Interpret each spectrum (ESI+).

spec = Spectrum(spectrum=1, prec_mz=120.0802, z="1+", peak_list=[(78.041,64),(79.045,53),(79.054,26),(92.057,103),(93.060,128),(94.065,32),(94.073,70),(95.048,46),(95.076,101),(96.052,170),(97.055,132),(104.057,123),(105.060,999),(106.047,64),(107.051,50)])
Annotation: Ion formula C8H10N+; adduct and structure open. Possibly formed in the source. Some main peaks are unassigned, so the spectrum may be mixed. Observed at 5.0 min.

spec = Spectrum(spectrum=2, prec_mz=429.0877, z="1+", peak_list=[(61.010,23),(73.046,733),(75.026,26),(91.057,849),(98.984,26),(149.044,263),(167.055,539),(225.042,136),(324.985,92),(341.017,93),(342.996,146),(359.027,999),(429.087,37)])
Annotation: Reads as siloxane background ion. Confidence 0.95. Observed at 4.9 min.

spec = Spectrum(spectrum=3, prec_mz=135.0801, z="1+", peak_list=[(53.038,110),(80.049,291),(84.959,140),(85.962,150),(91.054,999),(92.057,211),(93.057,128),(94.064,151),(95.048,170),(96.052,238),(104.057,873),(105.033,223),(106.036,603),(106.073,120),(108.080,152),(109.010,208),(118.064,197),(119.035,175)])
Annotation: C9H11O+; most likely C9H10O as [M+H]+. No structure assigned. Some main peaks are unassigned, so the spectrum may be mixed. Observed at 5.1 min.

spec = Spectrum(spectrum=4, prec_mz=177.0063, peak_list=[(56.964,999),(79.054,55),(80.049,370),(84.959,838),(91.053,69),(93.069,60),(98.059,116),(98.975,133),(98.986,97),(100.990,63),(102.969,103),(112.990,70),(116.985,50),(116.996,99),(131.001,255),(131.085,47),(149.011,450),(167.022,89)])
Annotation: Reads as calcium adduct ion (CaC4H9O5+). Confidence 0.90. Observed at 4.9 min.

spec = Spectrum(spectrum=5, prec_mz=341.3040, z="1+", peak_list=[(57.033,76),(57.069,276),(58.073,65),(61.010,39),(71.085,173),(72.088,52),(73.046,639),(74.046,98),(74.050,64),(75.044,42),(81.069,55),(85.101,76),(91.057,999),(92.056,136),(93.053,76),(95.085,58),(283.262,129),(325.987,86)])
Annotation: Ion formula C21H41O3+; adduct and structure open. A better scan would help confirm this. Some main peaks are unassigned, so the spectrum may be mixed. Observed at 5.0 min.

spec = Spectrum(spectrum=6, prec_mz=135.0801, z="1+", peak_list=[(56.964,142),(57.033,62,"C3H5O+"),(65.038,19),(77.038,100,"C6H5+"),(79.054,69,"C6H7+"),(84.959,360),(91.054,167,"C7H7+"),(93.069,36,"C7H9+"),(95.048,213,"C6H7O+"),(102.970,44),(103.054,566,"C8H7+"),(105.033,453,"C7H5O+"),(105.044,79),(105.069,97,"C8H9+"),(107.048,18),(115.054,32),(117.069,15),(135.080,999,"C9H11O+ precursor")])
Annotation: C9H11O+; most likely C9H10O as [M+H]+. No structure assigned. Confidence 0.88. Observed at 5.0 min.
Possible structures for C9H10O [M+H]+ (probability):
1-methoxyethenylbenzene, C=C(OC)c1ccccc1, p=0.49
1-methoxycubane, COC12C3C4C5C3C1C5C42, p=0.09
4-(methoxymethyl)cyclohepta-1,2,4,6-tetraene, COCC1=CC=CC=C=C1, p=0.06
not listed, p=0.36

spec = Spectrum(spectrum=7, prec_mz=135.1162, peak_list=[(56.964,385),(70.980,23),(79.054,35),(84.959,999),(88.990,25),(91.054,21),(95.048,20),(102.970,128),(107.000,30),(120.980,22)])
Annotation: Ion formula probably C10H15+. This ion alone may not settle the call. Some main peaks are unassigned, so the spectrum may be mixed. Observed at 4.9 min.

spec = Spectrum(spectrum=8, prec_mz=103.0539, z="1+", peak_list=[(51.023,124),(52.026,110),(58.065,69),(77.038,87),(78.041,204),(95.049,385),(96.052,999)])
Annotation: Ion formula C8H7+; adduct and structure open. This ion alone may not settle the call. Some main peaks are unassigned, so the spectrum may be mixed. Observed at 5.0 min.

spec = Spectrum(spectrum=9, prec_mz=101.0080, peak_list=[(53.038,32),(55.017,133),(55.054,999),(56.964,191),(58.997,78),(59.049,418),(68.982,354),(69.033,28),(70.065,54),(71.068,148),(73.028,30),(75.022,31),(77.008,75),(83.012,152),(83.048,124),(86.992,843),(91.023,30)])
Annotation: Reads as magnesium adduct ion (MgC2H5O3+). A better scan would help confirm this. Confidence 0.95. Observed at 4.9 min.

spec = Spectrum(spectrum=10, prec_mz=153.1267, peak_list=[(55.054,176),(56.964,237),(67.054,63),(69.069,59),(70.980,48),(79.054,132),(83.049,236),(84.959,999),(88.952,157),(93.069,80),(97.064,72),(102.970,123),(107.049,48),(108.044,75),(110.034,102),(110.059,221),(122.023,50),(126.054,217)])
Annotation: C10H17O+; most likely C10H16O as [M+H]+. No structure assigned. Some main peaks are unassigned, so the spectrum may be mixed. Observed at 4.9 min.

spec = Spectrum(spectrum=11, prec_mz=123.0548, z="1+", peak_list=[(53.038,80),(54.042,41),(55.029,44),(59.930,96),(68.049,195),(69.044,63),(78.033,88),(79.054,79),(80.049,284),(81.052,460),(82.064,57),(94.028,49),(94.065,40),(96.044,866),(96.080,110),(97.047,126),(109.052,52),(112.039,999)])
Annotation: C6H7N2O+; most likely C6H6N2O as [M+H]+. No structure assigned. Some main peaks are unassigned, so the spectrum may be mixed. Observed at 4.9 min.

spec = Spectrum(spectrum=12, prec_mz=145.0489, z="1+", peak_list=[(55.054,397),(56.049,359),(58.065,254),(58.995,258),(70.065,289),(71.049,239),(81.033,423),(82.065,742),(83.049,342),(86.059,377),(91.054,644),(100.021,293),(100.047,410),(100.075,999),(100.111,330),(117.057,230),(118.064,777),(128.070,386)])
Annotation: Precursor loses CH2O2 + H2O to 81.033, C2H2O3 to 71.049. Small ions: 91.054 C7H7+, 83.049 C5H7O+, 82.065 C5H8N+, 81.033 C5H5O+, 71.049 C4H7O+, 55.054 C4H7+. Observed at 4.9 min.

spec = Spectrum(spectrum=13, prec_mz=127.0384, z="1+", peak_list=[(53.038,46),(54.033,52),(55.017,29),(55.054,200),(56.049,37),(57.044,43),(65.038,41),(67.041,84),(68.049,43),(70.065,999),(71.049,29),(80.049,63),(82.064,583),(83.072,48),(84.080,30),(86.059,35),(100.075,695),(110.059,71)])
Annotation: Small ions: 55.054 C4H7+, 54.033 C3H4N+. Observed at 4.9 min.

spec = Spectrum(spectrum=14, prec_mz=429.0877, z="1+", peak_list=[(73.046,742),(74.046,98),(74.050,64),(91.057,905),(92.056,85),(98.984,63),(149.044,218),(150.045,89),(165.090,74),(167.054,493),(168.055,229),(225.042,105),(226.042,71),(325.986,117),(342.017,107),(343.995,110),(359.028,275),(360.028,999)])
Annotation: Reads as siloxane background ion. A better scan would help confirm this. Confidence 0.93. Observed at 4.9 min.

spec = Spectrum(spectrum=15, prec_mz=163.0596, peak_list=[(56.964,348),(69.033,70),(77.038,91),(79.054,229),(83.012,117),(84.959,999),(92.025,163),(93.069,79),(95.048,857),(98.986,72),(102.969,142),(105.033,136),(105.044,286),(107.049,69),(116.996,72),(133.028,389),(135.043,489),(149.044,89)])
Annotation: Ion formula probably C6H11O5+. Some main peaks are unassigned, so the spectrum may be mixed. Observed at 4.9 min.

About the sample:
Species: Homo sapiens
Acquired on: Orbitrap Fusion Lumos
Study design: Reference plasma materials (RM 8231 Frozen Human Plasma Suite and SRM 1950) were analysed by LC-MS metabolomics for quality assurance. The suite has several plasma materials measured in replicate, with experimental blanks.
Extract: cold ethanol protein precipitation
Group: suite 2 material C
Material: plasma (NIST RM 8231 suite)
Method: C18 HSS T3, positive mode
Data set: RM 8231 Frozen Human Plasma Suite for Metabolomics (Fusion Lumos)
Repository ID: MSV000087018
